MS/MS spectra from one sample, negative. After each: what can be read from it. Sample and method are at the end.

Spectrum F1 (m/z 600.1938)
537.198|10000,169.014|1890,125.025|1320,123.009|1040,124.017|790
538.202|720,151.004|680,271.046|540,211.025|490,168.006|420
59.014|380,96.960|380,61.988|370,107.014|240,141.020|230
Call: Ion formula probably C26H34NO15-. Collision energy 27.5.

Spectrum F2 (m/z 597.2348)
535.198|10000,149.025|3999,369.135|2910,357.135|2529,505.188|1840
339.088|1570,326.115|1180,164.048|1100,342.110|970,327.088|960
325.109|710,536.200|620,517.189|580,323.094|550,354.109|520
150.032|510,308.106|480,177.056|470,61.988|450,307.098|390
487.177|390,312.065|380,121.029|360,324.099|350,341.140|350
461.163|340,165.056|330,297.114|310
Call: Candidate ion formulas, none certain: C32H37O11-, score 0.88. If right, neutral C32H38O11, [M-H]-. If C32H37O11-: main product ions: 535.198 C30H31O9-, 517.189 C30H29O8-, 505.188 C29H29O8-, 369.135 C21H21O6-, 357.135 C20H21O6-, 339.088 C19H15O6-, 327.088 C18H15O6-, 325.109 C19H17O5-, 323.094 C19H15O5-, 177.056 C10H9O3-, 149.025 C8H5O3-. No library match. Collision energy 27.5.

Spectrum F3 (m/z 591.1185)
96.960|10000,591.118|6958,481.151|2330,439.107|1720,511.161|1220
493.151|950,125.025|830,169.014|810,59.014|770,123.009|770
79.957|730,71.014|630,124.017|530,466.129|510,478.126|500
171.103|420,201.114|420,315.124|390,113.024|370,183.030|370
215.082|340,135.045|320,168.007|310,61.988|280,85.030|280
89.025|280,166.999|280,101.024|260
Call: Precursor loses SO3 to 511.161. Fragments with one fitting formula: 125.025 C6H5O3-, 71.014 C3H3O2-, 59.014 C2H3O2-. Candidate ion formulas, none certain: C27H27O13S-, score 0.14. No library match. Collision energy 27.5.

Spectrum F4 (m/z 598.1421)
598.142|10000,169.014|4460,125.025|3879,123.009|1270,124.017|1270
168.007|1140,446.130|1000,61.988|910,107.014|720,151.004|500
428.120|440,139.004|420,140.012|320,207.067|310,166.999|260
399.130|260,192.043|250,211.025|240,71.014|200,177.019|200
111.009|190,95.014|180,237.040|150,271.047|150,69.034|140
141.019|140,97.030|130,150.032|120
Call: Ion formula probably C25H28NO16-. Estimated probability 0.74. Collision energy 27.5.
Peak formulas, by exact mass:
- m/z 598.142 precursor
- m/z 446.130 C18H24NO12-
- m/z 428.120 C18H22NO11-
- m/z 399.130 C18H23O10-
- m/z 211.025 C9H7O6-
- m/z 207.067 C11H11O4-
- m/z 177.019 C9H5O4-
- m/z 169.014 C7H5O5-
- m/z 168.007 C7H4O5-•
- m/z 125.025 C6H5O3-
- m/z 124.017 C6H4O3-•
- m/z 111.009 C5H3O3-
- m/z 95.014 C5H3O2-
- m/z 71.014 C3H3O2-

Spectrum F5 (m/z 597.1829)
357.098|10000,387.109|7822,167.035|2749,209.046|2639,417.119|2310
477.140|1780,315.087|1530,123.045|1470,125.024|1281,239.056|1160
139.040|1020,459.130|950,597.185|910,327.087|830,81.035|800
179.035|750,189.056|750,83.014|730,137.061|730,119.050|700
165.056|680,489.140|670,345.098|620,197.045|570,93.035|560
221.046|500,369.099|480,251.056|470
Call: [M-H]- of C27H34O15; best candidate, uncertain: Phloretin + C-Hex, C-Hex, O=C(CCc1ccc(O)cc1)c1c(O)c(C2OC(CO)C(O)C(O)C2O)c(O)c(C2OC(CO)C(O)C(O)C2O)c1O. Estimated probability 0.53. Collision energy 27.5.
Peak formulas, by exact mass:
- m/z 597.185 precursor
- m/z 489.140 C24H25O11-
- m/z 477.140 C23H25O11-
- m/z 459.130 C23H23O10-
- m/z 417.119 C21H21O9-
- m/z 387.109 C20H19O8-
- m/z 369.099 C20H17O7-
- m/z 357.098 C19H17O7-
- m/z 345.098 C18H17O7-
- m/z 327.087 C18H15O6-
- m/z 315.087 C17H15O6-
- m/z 251.056 C12H11O6-
- m/z 239.056 C11H11O6-
- m/z 221.046 C11H9O5-
- m/z 209.046 C10H9O5-
- m/z 197.045 C9H9O5-
- m/z 189.056 C11H9O3-
- m/z 179.035 C9H7O4-
- m/z 167.035 C8H7O4-
- m/z 165.056 C9H9O3-
- m/z 139.040 C7H7O3-
- m/z 137.061 C8H9O2-
- m/z 125.024 C6H5O3-
- m/z 123.045 C7H7O2-
- m/z 119.050 C8H7O-
- m/z 93.035 C6H5O-
- m/z 83.014 C4H3O2-
- m/z 81.035 C5H5O-
Chance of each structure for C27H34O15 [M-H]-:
- 53% Phloretin + C-Hex, C-Hex, O=C(CCc1ccc(O)cc1)c1c(O)c(C2OC(CO)C(O)C(O)C2O)c(O)c(C2OC(CO)C(O)C(O)C2O)c1O
- 47% something else

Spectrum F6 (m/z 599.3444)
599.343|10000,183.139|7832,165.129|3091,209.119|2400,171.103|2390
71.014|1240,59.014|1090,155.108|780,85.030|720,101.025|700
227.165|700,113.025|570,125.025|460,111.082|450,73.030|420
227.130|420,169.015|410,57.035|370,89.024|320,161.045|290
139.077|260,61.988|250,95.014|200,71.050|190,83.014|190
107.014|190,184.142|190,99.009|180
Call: Ion formula probably C31H51O11-. Estimated probability 0.58. Collision energy 27.5.
Peak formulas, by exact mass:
- m/z 599.343 precursor
- m/z 227.165 C13H23O3-
- m/z 227.130 C12H19O4-
- m/z 209.119 C12H17O3-
- m/z 183.139 C11H19O2-
- m/z 171.103 C9H15O3-
- m/z 169.015 C7H5O5-
- m/z 165.129 C11H17O-
- m/z 155.108 C9H15O2-
- m/z 125.025 C6H5O3-
- m/z 113.025 C5H5O3-
- m/z 111.082 C7H11O-
- m/z 101.025 C4H5O3-
- m/z 89.024 C3H5O3-
- m/z 85.030 C4H5O2-
- m/z 73.030 C3H5O2-
- m/z 71.014 C3H3O2-
- m/z 59.014 C2H3O2-
- m/z 57.035 C3H5O-

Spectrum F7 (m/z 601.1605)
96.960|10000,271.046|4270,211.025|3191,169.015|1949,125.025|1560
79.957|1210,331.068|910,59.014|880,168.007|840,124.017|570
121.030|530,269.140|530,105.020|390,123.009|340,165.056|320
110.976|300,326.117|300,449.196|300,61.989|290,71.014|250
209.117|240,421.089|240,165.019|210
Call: Ion formula probably C26H33O14S-. Estimated probability 0.58. Collision energy 27.5.
Peak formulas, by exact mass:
- m/z 331.068 C13H15O10-
- m/z 271.046 C11H11O8-
- m/z 269.140 C14H21O5-
- m/z 211.025 C9H7O6-
- m/z 169.015 C7H5O5-
- m/z 125.025 C6H5O3-
- m/z 121.030 C7H5O2-
- m/z 96.960 HO4S-
- m/z 59.014 C2H3O2-

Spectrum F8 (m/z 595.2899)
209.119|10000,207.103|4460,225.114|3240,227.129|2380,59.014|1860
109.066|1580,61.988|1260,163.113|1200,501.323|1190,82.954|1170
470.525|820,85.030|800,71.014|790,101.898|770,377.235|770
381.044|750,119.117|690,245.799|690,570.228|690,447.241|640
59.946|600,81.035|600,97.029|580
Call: Fragments with one fitting formula: 109.066 C7H9O-, 85.030 C4H5O2-, 81.035 C5H5O-, 71.014 C3H3O2-, 59.014 C2H3O2-. No formula scored well. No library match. Collision energy 27.5.

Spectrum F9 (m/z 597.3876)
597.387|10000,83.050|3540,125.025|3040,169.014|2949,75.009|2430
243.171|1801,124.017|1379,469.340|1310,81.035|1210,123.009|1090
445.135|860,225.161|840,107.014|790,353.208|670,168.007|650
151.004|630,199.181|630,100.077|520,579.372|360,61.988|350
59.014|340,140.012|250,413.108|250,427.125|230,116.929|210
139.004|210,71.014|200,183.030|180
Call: Fragments with one fitting formula: 125.025 C6H5O3-, 100.077 C5H10NO-, 83.050 C5H7O-, 81.035 C5H5O-, 75.009 C2H3O3-, 71.014 C3H3O2-, 59.014 C2H3O2-. Candidate ion formulas, none certain: C28H58N2O9P-, score 0.12. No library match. Collision energy 27.5.

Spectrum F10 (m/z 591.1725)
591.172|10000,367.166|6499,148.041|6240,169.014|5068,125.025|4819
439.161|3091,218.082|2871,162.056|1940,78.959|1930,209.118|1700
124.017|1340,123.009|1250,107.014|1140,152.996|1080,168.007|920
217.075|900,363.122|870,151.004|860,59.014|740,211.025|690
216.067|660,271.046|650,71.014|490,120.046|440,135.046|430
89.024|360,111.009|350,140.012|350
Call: Fragments with one fitting formula: 125.025 C6H5O3-, 111.009 C5H3O3-, 89.024 C3H5O3-, 71.014 C3H3O2-, 59.014 C2H3O2-. No formula scored well. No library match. Collision energy 27.5.

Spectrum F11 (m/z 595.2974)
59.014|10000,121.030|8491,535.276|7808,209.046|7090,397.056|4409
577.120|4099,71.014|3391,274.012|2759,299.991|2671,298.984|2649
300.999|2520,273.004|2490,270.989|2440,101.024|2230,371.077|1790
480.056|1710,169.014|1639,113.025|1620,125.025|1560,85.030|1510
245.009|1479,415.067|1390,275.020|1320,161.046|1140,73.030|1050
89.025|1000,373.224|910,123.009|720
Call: Ion formula probably C27H47O14-. Estimated probability 0.89. Collision energy 27.5.
Peak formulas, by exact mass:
- m/z 535.276 C25H43O12- (C2H4O2 lost)
- m/z 373.224 C19H33O7-
- m/z 275.020 C13H7O7-
- m/z 209.046 C10H9O5-
- m/z 169.014 C7H5O5-
- m/z 161.046 C6H9O5-
- m/z 125.025 C6H5O3-
- m/z 121.030 C7H5O2-
- m/z 113.025 C5H5O3-
- m/z 101.024 C4H5O3-
- m/z 89.025 C3H5O3-
- m/z 85.030 C4H5O2-
- m/z 73.030 C3H5O2-
- m/z 71.014 C3H3O2-
- m/z 59.014 C2H3O2-

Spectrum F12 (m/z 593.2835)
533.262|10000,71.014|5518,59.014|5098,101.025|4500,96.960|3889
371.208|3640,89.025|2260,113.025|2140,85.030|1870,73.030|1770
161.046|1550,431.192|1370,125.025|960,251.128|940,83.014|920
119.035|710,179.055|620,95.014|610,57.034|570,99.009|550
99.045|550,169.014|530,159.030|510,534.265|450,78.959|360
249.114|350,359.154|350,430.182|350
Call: C27H45O14-; most likely C25H42O12 as [M+CH3COO]-. No structure assigned. Estimated probability 0.90. Collision energy 27.5.
Peak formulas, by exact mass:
- m/z 533.262 C25H41O12- (C2H4O2 lost)
- m/z 431.192 C20H31O10-
- m/z 371.208 C19H31O7-
- m/z 251.128 C14H19O4-
- m/z 179.055 C6H11O6-
- m/z 169.014 C7H5O5-
- m/z 161.046 C6H9O5-
- m/z 159.030 C6H7O5-
- m/z 125.025 C6H5O3-
- m/z 119.035 C4H7O4-
- m/z 113.025 C5H5O3-
- m/z 101.025 C4H5O3-
- m/z 99.045 C5H7O2-
- m/z 99.009 C4H3O3-
- m/z 95.014 C5H3O2-
- m/z 89.025 C3H5O3-
- m/z 85.030 C4H5O2-
- m/z 83.014 C4H3O2-
- m/z 73.030 C3H5O2-
- m/z 71.014 C3H3O2-
- m/z 59.014 C2H3O2-
- m/z 57.034 C3H5O-

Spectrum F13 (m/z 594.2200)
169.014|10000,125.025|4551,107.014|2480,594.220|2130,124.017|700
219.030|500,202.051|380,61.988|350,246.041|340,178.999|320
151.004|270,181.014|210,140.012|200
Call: Ion formula probably C28H36NO13-. Estimated probability 0.64. Collision energy 27.5.
Peak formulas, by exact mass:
- m/z 594.220 precursor
- m/z 219.030 C11H7O5-
- m/z 169.014 C7H5O5-
- m/z 125.025 C6H5O3-

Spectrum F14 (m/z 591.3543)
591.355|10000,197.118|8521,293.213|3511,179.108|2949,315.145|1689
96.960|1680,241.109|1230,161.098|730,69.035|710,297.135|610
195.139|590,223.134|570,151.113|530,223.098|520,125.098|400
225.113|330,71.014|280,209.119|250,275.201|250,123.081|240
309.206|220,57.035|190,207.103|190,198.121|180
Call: C33H51O9-; most likely C33H52O9 as [M-H]-. No structure assigned. Estimated probability 0.76. Collision energy 27.5.
Peak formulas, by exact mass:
- m/z 591.355 precursor
- m/z 315.145 C15H23O7-
- m/z 297.135 C15H21O6-
- m/z 293.213 C18H29O3-
- m/z 241.109 C12H17O5-
- m/z 223.134 C13H19O3-
- m/z 223.098 C12H15O4-
- m/z 197.118 C11H17O3-
- m/z 195.139 C12H19O2-
- m/z 179.108 C11H15O2-
- m/z 161.098 C11H13O-
- m/z 151.113 C10H15O-
- m/z 125.098 C8H13O-
- m/z 69.035 C4H5O-

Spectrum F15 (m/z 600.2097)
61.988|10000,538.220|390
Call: Candidate ion formulas, none certain: C30H34NO12-, score 0.73. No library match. Collision energy 27.5.

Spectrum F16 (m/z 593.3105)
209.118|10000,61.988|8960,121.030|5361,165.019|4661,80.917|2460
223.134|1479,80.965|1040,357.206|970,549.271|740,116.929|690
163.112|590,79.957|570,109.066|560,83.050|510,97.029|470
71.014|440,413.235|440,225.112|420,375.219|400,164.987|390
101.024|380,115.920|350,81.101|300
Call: Fragments with one fitting formula: 109.066 C7H9O-, 83.050 C5H7O-. No formula scored well. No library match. Collision energy 27.5.

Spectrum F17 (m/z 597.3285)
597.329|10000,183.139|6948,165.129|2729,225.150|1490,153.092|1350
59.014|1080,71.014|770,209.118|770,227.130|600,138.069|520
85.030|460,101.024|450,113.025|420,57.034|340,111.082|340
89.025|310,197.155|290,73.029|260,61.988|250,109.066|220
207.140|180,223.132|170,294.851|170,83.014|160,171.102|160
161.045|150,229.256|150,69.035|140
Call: Ion formula probably C31H49O11-. Estimated probability 0.51. Collision energy 27.5.
Peak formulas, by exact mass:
- m/z 597.329 precursor
- m/z 227.130 C12H19O4-
- m/z 225.150 C13H21O3-
- m/z 197.155 C12H21O2-
- m/z 183.139 C11H19O2-
- m/z 165.129 C11H17O-
- m/z 153.092 C9H13O2-
- m/z 113.025 C5H5O3-
- m/z 111.082 C7H11O-
- m/z 101.024 C4H5O3-
- m/z 89.025 C3H5O3-
- m/z 85.030 C4H5O2-
- m/z 71.014 C3H3O2-
- m/z 59.014 C2H3O2-
- m/z 57.034 C3H5O-

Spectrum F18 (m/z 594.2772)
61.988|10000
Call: Candidate ion formulas, none certain: C26H44NO14-, score 0.90; C27H48NO9S2-, score 0.09. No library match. Collision energy 27.5.

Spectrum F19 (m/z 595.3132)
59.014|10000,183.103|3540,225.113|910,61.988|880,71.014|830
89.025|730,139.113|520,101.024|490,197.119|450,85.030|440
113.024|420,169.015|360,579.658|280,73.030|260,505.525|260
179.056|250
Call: Ion formula probably C31H47O11-. Estimated probability 0.78. Collision energy 27.5.
Peak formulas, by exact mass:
- m/z 225.113 C12H17O4-
- m/z 197.119 C11H17O3-
- m/z 183.103 C10H15O3-
- m/z 139.113 C9H15O-
- m/z 113.024 C5H5O3-
- m/z 101.024 C4H5O3-
- m/z 89.025 C3H5O3-
- m/z 85.030 C4H5O2-
- m/z 71.014 C3H3O2-
- m/z 59.014 C2H3O2-

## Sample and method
Organism listed for the study: Stachyurus yunnanensis
Mass spectrometer: Q Exactive
Dataset: Reference metabolome of Stachyurus yunnanensis, several tissues, redundant spectra removed
